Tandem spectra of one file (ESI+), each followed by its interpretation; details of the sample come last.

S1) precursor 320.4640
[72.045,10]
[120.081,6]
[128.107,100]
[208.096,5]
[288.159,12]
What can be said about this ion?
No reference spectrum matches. No confident formula. Small ions: 120.081 C8H10N+, 72.045 C3H6NO+. tR 3.8 min.

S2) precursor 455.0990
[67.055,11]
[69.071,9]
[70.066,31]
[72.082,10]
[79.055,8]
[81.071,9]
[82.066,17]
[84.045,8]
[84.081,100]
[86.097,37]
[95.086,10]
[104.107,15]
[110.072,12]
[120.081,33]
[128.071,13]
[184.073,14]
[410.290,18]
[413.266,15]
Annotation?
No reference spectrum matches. No confident formula. Small ions: 120.081 C8H10N+, 86.097 C5H12N+, 84.081 C5H10N+, 82.066 C5H8N+, 70.066 C4H8N+. tR 3.8 min.

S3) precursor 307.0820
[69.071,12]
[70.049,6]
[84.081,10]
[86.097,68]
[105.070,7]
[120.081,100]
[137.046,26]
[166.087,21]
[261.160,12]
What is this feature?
Tentative composition C16H11N4O3+. The call may need more than this one scan. tR 3.8 min.

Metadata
Sample origin: Papio
MS platform: Q Exactive
Study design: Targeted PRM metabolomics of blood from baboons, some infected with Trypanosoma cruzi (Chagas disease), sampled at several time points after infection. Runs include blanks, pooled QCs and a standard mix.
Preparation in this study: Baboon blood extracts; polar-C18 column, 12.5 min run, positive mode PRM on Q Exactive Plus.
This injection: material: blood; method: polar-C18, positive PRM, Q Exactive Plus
Data set: Massive UTEP BB Pos PRM 04192019
